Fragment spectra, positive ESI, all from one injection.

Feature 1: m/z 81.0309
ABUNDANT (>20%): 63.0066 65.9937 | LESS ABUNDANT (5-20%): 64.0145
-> Ion formula probably C3H6NaO+. Another ion of the same compound would help confirm this. RT = 3.8 min

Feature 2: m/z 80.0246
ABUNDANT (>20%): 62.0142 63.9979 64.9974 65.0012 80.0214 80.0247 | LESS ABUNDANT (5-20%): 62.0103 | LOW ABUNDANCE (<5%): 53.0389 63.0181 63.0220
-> Composition C2H7OS+; not identified further. What was isolated is the M+1 isotope of that ion. RT = 3.8 min

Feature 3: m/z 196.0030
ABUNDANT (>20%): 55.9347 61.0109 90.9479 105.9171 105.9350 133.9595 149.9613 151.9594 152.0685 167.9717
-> Reads as inorganic or metal-containing ion. RT = 3.8 min

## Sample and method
Instrument: Q Exactive HF
Preparation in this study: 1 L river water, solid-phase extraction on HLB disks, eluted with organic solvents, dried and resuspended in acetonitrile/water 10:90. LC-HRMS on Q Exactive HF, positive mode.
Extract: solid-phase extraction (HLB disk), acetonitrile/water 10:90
Method: LC-HRMS Q Exactive HF, positive mode
Setting: river, Luxembourg monitoring
Material: river surface water
Data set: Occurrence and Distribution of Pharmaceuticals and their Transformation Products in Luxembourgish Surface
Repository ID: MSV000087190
